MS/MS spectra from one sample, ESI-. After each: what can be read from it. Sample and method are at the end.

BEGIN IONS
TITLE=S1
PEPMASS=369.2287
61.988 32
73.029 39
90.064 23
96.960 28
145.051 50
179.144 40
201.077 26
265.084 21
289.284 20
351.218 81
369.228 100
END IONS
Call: Tentative composition C20H33O6-. (p = 0.80).
Annotated peaks: m/z 369.228 C20H33O6- precursor; m/z 351.218 C20H31O5- loss of H2O; m/z 201.077 C9H13O5-; m/z 179.144 C12H19O-; m/z 145.051 C6H9O4-; m/z 73.029 C3H5O2-

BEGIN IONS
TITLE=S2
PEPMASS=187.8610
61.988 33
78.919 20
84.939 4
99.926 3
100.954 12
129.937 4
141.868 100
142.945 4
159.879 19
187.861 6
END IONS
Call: Likely inorganic or metal-containing ion. (p = 0.80).

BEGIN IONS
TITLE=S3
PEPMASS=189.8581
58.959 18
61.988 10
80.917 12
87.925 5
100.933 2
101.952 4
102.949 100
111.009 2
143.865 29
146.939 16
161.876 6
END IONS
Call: Likely inorganic or metal-containing ion. (p = 0.80).

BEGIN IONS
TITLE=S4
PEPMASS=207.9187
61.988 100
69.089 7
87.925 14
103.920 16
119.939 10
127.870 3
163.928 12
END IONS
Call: Likely inorganic or metal-containing ion. (p = 0.80).

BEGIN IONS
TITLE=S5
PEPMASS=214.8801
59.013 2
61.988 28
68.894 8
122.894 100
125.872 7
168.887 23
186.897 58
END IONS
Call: Likely inorganic or metal-containing ion. (p = 0.80).

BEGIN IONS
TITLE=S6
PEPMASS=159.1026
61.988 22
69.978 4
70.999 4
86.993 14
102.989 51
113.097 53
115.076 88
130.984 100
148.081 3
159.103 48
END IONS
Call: Tentative composition C8H15O3-.

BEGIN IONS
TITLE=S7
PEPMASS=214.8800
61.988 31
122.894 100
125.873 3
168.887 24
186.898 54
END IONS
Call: Likely inorganic or metal-containing ion. (p = 0.80).

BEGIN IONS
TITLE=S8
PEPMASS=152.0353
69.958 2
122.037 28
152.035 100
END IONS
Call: Ion C7H6NO3-, likely [M-H]- of C7H7NO3; structure open.

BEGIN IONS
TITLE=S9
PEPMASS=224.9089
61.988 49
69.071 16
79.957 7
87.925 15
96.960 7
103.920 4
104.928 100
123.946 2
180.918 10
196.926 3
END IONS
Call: Likely inorganic or metal-containing ion. (p = 0.80).

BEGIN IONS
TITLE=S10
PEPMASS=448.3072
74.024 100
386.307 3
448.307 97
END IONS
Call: Ion C26H42NO5-, likely [M-H]- of C26H43NO5; structure open. Class: Steroids and steroid derivatives. (p = 0.98).
Possible structures for C26H43NO5 [M-H]- (probability): glycodeoxycholic acid, CC(CCC(=O)NCC(=O)O)C1CCC2C3CCC4CC(O)CCC4(C)C3CC(O)C12C (0.30); CC(CCC(=O)NCC(=O)O)C1CCC2C3C(O)CC4C(O)CCCC4(C)C3CCC12C (0.23); Glycohyodeoxycholic acid, CC(CCC(=O)NCC(=O)O)C1CCC2C3CC(O)C4CC(O)CCC4(C)C3CCC12C (0.07); other (0.40)
Annotated peaks: m/z 448.307 C26H42NO5- precursor; m/z 74.024 C2H4NO2-

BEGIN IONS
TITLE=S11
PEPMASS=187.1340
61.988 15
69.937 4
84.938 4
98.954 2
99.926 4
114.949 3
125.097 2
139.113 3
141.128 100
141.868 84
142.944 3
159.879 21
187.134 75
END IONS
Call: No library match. No confident formula. Losses from the precursor: CH2O2 to 141.128.

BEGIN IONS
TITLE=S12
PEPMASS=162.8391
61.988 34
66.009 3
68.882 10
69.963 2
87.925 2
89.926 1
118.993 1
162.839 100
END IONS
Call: Likely inorganic or metal-containing ion. (p = 0.80).

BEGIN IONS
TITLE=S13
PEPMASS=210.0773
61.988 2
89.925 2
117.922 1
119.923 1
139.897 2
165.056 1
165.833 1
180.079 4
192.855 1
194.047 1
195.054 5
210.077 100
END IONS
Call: Tentative composition C10H12NO4-.

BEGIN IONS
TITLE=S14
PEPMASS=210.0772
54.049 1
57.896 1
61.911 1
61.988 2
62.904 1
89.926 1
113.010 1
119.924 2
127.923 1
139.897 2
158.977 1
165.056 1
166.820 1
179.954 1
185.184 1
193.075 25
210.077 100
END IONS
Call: Ion C10H12NO4-, likely [M-H]- of C10H13NO4; structure open. (p = 0.82).
Annotated peaks: m/z 210.077 C10H12NO4- precursor; m/z 193.075 C10H11NO3-•

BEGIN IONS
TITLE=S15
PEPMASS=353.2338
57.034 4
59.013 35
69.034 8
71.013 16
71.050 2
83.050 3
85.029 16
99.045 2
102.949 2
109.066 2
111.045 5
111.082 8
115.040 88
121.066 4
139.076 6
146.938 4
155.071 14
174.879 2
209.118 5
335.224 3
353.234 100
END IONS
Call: Tentatively the lipid FA 20:3;O3 (C20H34O5, [M-H]-). (p = 0.73).
Annotated peaks: m/z 353.234 C20H33O5- precursor; m/z 209.118 C12H17O3-; m/z 155.071 C8H11O3-; m/z 139.076 C8H11O2-; m/z 121.066 C8H9O-; m/z 115.040 C5H7O3-; m/z 111.082 C7H11O-; m/z 111.045 C6H7O2-; m/z 85.029 C4H5O2-; m/z 71.013 C3H3O2-; m/z 69.034 C4H5O-; m/z 59.013 C2H3O2-; m/z 57.034 C3H5O-

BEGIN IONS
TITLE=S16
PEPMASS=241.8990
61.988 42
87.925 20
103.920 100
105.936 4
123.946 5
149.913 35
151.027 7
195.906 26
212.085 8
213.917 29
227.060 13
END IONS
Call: Likely inorganic or metal-containing ion. (p = 0.80).

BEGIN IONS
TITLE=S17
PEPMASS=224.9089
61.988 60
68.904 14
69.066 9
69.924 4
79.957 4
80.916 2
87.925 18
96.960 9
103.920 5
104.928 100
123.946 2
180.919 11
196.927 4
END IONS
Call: Likely inorganic or metal-containing ion. (p = 0.80).

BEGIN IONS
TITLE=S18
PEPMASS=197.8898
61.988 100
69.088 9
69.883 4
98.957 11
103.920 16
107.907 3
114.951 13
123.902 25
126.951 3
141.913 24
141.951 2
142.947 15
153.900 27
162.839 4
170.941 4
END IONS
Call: Likely inorganic or metal-containing ion. (p = 0.80).

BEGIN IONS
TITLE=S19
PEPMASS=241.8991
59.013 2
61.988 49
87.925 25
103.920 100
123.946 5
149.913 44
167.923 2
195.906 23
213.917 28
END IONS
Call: Likely inorganic or metal-containing ion. (p = 0.80).
